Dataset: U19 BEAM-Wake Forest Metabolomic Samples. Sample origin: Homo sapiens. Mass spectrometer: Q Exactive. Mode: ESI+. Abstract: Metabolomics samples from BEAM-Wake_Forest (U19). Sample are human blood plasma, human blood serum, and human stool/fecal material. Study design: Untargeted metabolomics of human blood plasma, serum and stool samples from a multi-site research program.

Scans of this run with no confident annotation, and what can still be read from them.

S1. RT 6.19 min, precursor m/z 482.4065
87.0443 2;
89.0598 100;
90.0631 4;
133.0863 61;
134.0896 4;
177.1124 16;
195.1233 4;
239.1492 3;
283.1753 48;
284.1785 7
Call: Likely formula C25H52O7 ([M+NH4]+, ion C25H56NO7+). Class: Organooxygen compounds.
Ranked candidates for C25H52O7 [M+NH4]+: CCCCCCCCCCCCCOCCOCCOCCOCCOCCOCCO, p=27% | CCCCCCCCCCCC(C)OCCOCCOCCOCCOCCOCCO (in silico), p=8% | other, p=65%
Fragment ions: 283.1753: C12H27O7+

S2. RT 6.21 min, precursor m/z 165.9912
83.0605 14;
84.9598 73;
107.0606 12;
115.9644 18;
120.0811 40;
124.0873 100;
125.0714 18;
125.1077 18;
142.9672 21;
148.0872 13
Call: Unknown.

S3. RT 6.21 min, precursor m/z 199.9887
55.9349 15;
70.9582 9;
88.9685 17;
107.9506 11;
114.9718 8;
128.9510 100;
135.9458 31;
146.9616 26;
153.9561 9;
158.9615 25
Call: Likely inorganic or metal-containing ion.

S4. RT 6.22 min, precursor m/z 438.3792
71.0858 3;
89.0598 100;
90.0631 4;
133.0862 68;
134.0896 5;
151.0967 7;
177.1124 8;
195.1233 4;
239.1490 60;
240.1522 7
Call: Likely formula C23H48O6 ([M+NH4]+, ion C23H52NO6+). Class: Organooxygen compounds.
Ranked candidates for C23H48O6 [M+NH4]+: 2-[2-[2-[2-(2-tridecoxyethoxy)ethoxy]ethoxy]ethoxy]ethanol, CCCCCCCCCCCCCOCCOCCOCCOCCOCCO, p=20% | CCCCCCCCCCCC(C)OCCOCCOCCOCCOCCO (in silico), p=11% | other, p=69%
Fragment ions: 151.0967: C6H15O4+ | 195.1233: C8H19O5+ | 239.1490: C10H23O6+

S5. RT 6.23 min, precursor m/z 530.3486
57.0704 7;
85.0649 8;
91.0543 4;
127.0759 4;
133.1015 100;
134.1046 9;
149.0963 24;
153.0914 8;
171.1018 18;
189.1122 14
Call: Likely formula C31H44O6 ([M+NH4]+, ion C31H48NO6+). Class: Benzene and substituted derivatives.
Fragment ions: 57.0704: C4H9+ | 85.0649: C5H9O+ | 91.0543: C7H7+ | 127.0759: C7H11O2+ | 133.1015: C10H13+ | 149.0963: C10H13O+ | 153.0914: C9H13O2+ | 171.1018: C9H15O3+ | 189.1122: C9H17O4+

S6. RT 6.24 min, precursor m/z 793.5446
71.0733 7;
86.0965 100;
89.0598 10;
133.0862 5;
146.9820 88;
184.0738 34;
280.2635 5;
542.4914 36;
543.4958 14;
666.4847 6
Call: Small ions: 133.0862 C6H13O3+, 89.0598 C4H9O2+, 86.0965 C5H12N+.

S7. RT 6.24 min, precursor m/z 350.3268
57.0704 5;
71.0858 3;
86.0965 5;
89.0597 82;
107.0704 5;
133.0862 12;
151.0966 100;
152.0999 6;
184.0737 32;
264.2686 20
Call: Small ions: 151.0966 C6H15O4+, 133.0862 C6H13O3+, 89.0597 C4H9O2+, 86.0965 C5H12N+. Commonly read as 89.0597 (polyethylene glycol unit), though other structures fit.

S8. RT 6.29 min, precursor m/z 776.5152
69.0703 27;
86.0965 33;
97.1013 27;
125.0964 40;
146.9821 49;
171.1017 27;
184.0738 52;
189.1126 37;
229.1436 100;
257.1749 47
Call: Small ions: 171.1017 C9H15O3+, 125.0964 C8H13O+, 97.1013 C7H13+, 86.0965 C5H12N+, 69.0703 C5H9+.

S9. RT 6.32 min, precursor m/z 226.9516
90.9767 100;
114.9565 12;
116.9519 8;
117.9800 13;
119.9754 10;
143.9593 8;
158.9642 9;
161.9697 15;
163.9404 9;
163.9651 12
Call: Likely inorganic or metal-containing ion.

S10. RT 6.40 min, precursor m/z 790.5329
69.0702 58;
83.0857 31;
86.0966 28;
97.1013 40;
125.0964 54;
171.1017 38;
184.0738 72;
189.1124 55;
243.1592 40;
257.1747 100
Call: Small ions: 171.1017 C9H15O3+, 125.0964 C8H13O+, 97.1013 C7H13+, 86.0966 C5H12N+, 83.0857 C6H11+, 69.0702 C5H9+.

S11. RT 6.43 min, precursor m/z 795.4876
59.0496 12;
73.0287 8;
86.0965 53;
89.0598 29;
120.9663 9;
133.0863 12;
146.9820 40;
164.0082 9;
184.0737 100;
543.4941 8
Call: Small ions: 133.0863 C6H13O3+, 89.0598 C4H9O2+, 86.0965 C5H12N+, 73.0287 C3H5O2+, 59.0496 C3H7O+. Commonly read as 89.0598 (polyethylene glycol unit), though other structures fit.

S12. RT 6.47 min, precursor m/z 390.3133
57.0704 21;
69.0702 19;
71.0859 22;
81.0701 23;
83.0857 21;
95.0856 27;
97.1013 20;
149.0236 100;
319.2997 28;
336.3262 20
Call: Small ions: 97.1013 C7H13+, 95.0856 C7H11+, 83.0857 C6H11+, 81.0701 C6H9+, 71.0859 C5H11+, 69.0702 C5H9+, 57.0704 C4H9+.

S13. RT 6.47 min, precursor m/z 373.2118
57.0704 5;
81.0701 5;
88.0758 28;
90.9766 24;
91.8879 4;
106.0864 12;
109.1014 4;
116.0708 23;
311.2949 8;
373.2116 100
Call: Small ions: 116.0708 C5H10NO2+, 109.1014 C8H13+, 106.0864 C4H12NO2+, 88.0758 C4H10NO+, 81.0701 C6H9+, 57.0704 C4H9+.

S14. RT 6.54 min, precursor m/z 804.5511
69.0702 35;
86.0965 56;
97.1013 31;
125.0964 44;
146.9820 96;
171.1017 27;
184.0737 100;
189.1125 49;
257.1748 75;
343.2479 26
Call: Tentative composition C44H80NNaO8P+. This spectrum alone may not be enough to confirm it.
Fragment ions: 69.0702: C5H9+ | 86.0965: C5H12N+ | 97.1013: C7H13+ | 125.0964: C8H13O+ | 146.9820: C2H5NaO4P+ | 171.1017: C9H15O3+ | 189.1125: C9H17O4+ | 257.1748: C14H25O4+ | 343.2479: C19H35O5+

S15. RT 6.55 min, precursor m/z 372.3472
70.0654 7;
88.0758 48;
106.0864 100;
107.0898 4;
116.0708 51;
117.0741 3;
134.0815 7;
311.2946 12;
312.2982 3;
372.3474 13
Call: Likely N,N-bis(2-hydroxyethyl)octadecanamide, CCCCCCCCCCCCCCCCCC(=O)N(CCO)CCO or a close isomer (C22H45NO3, [M+H]+).
Ranked candidates for C22H45NO3 [M+H]+: N,N-bis(2-hydroxyethyl)octadecanamide, CCCCCCCCCCCCCCCCCC(=O)N(CCO)CCO, p=74% | other, p=26%
Fragment ions: 70.0654: C4H8N+ | 88.0758: C4H10NO+ | 106.0864: C4H12NO2+ | 116.0708: C5H10NO2+ | 134.0815: C5H12NO3+ | 311.2946: C20H39O2+ | 372.3474: C22H46NO3+ precursor

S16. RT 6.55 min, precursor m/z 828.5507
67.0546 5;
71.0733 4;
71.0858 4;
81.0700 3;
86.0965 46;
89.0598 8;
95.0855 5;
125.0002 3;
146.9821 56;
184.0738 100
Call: Tentative composition C46H80NNaO8P+. Class: Glycerophospholipids.
Fragment ions: 67.0546: C5H7+ | 86.0965: C5H12N+ | 95.0855: C7H11+ | 146.9821: C2H5NaO4P+

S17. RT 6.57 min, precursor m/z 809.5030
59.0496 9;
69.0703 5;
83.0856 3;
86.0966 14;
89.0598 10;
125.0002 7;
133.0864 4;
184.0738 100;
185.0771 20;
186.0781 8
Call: Small ions: 89.0598 C4H9O2+, 86.0966 C5H12N+, 69.0703 C5H9+, 59.0496 C3H7O+.

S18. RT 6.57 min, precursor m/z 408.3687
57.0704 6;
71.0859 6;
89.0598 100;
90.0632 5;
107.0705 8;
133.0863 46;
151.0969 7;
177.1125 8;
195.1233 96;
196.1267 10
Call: Tentatively 2-[2-[2-(2-tetradecoxyethoxy)ethoxy]ethoxy]ethanol, CCCCCCCCCCCCCCOCCOCCOCCOCCO or a related isomer (C22H46O5, [M+NH4]+). Class: Organooxygen compounds.
Ranked candidates for C22H46O5 [M+NH4]+: 2-[2-[2-(2-tetradecoxyethoxy)ethoxy]ethoxy]ethanol, CCCCCCCCCCCCCCOCCOCCOCCOCCO, p=63% | other, p=37%
Fragment ions: 57.0704: C4H9+ | 71.0859: C5H11+ | 107.0705: C4H11O3+ | 151.0969: C6H15O4+ | 195.1233: C8H19O5+

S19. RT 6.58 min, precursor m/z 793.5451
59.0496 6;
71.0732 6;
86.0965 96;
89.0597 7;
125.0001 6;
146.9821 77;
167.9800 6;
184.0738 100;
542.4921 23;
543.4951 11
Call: Small ions: 89.0597 C4H9O2+, 86.0965 C5H12N+, 59.0496 C3H7O+.

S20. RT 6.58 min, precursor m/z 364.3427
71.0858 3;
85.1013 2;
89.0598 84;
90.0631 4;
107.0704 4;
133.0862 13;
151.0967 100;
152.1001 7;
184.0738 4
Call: Tentatively 2-[2-(2-tetradecoxyethoxy)ethoxy]ethanol, CCCCCCCCCCCCCCOCCOCCOCCO or a related isomer (C20H42O4, [M+NH4]+).
Ranked candidates for C20H42O4 [M+NH4]+: 2-[2-(2-tetradecoxyethoxy)ethoxy]ethanol, CCCCCCCCCCCCCCOCCOCCOCCO, p=59% | other, p=41%
Fragment ions: 151.0967: C6H15O4+

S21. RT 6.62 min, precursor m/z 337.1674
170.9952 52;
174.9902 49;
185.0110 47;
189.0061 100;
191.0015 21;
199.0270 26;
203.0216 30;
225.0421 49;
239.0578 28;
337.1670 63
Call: Likely metal adduct ion.

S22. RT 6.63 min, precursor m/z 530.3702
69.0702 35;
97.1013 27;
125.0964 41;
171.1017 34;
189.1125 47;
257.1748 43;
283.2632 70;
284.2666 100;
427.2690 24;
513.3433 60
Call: Losses from the precursor: NH3 to 513.3433. Small ions: 171.1017 C9H15O3+, 125.0964 C8H13O+, 97.1013 C7H13+, 69.0702 C5H9+.

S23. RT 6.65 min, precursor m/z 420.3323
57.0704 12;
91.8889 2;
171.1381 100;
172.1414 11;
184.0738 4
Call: [M+NH4]+ of C22H42O6, probably Triethylene glycol bis(2-ethylhexanoate), CCCCC(CC)C(=O)OCCOCCOCCOC(=O)C(CC)CCCC.
Ranked candidates for C22H42O6 [M+NH4]+: Triethylene glycol bis(2-ethylhexanoate), CCCCC(CC)C(=O)OCCOCCOCCOC(=O)C(CC)CCCC, p=86% | other, p=14%
Fragment ions: 57.0704: C4H9+ | 171.1381: C10H19O2+

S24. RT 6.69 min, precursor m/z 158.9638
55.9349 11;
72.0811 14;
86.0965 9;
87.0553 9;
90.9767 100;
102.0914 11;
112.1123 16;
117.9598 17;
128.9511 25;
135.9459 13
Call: Likely inorganic or metal-containing ion.

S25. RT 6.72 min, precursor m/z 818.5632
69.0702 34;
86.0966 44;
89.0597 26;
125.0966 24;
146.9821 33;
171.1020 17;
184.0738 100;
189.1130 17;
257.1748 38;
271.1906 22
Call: Small ions: 171.1020 C9H15O3+, 125.0966 C8H13O+, 89.0597 C4H9O2+, 86.0966 C5H12N+, 69.0702 C5H9+. Commonly read as 89.0597 (polyethylene glycol unit), though other structures fit.

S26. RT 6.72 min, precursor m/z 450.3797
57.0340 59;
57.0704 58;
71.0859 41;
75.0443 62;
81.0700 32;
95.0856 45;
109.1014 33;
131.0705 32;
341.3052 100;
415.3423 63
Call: Tentatively 3-(2,3-Dihydroxypropoxy)-2-hydroxypropyl stearate, CCCCCCCCCCCCCCCCCC(=O)OCC(O)COCC(O)CO or a related isomer (C24H48O6, [M+NH4]+). Class: Glycerolipids.
Ranked candidates for C24H48O6 [M+NH4]+: 3-(2,3-Dihydroxypropoxy)-2-hydroxypropyl stearate, CCCCCCCCCCCCCCCCCC(=O)OCC(O)COCC(O)CO, p=53% | CCCCCCCCCCCCCCCCCC(=O)OC(CO)COCC(O)CO, p=9% | CC(C)CCCCCCCCCCCCCCC(=O)OCC(O)COCC(O)CO, p=5% | [2-(2,3-dihydroxypropoxy)-3-hydroxypropyl] octadecanoate, CCCCCCCCCCCCCCCCCC(=O)OCC(CO)OCC(O)CO, p=3% | other, p=30%
Fragment ions: 57.0340: C3H5O+ | 57.0704: C4H9+ | 71.0859: C5H11+ | 75.0443: C3H7O2+ | 81.0700: C6H9+ | 95.0856: C7H11+ | 109.1014: C8H13+ | 131.0705: C6H11O3+ | 341.3052: C21H41O3+ | 415.3423: C24H47O5+

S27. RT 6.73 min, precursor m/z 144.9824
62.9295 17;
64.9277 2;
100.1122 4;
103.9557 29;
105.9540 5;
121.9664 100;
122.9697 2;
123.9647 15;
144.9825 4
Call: Likely inorganic or metal-containing ion.

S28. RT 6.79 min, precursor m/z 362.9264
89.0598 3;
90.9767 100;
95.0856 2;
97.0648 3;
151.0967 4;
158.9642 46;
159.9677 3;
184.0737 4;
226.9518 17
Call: Reads as salt cluster ion (C5H5O10Na6+).

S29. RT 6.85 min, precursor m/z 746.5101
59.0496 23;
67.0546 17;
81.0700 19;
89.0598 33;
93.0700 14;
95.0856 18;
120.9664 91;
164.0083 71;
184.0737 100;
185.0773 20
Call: Tentative composition C41H74NNaO7P+. Class: Glycerophospholipids.
Fragment ions: 59.0496: C3H7O+ | 67.0546: C5H7+ | 81.0700: C6H9+ | 93.0700: C7H9+ | 95.0856: C7H11+ | 164.0083: C2H8NNaO4P+

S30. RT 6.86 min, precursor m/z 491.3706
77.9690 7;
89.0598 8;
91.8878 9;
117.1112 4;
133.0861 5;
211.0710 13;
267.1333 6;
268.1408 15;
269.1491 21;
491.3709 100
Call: Small ions: 133.0861 C6H13O3+, 89.0598 C4H9O2+. Commonly read as 133.0861 (polyethylene glycol unit), 89.0598 (polyethylene glycol unit), though other structures fit.

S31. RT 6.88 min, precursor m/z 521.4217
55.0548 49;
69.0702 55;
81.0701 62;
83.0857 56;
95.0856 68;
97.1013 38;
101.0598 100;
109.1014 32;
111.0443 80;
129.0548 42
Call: Tentative composition C32H57O5+. A better scan would help confirm this.
Fragment ions: 55.0548: C4H7+ | 69.0702: C5H9+ | 81.0701: C6H9+ | 83.0857: C6H11+ | 95.0856: C7H11+ | 97.1013: C7H13+ | 101.0598: C5H9O2+ | 109.1014: C8H13+ | 111.0443: C6H7O2+ | 129.0548: C6H9O3+

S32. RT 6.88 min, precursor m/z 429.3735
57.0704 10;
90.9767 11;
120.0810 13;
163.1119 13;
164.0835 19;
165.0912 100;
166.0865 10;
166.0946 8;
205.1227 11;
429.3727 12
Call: Tentative formulas, best first: C29H49O2+ (score 0.58, explains 72%). If C29H49O2+: peaks explained: 205.1227 C13H17O2+, 165.0912 C10H13O2+, 163.1119 C11H15O+, 57.0704 C4H9+.

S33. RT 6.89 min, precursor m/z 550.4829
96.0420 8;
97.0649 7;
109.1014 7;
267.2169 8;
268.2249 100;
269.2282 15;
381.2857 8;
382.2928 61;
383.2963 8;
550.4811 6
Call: Small ions: 109.1014 C8H13+, 97.0649 C6H9O+.

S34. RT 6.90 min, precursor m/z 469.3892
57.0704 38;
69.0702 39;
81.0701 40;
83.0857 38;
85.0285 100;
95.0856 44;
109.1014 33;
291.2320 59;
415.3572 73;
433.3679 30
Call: Tentative composition C28H53O5+. This ion alone may not settle the call.
Fragment ions: 57.0704: C4H9+ | 69.0702: C5H9+ | 81.0701: C6H9+ | 83.0857: C6H11+ | 85.0285: C4H5O2+ | 95.0856: C7H11+ | 109.1014: C8H13+ | 415.3572: C28H47O2+ | 433.3679: C28H49O3+
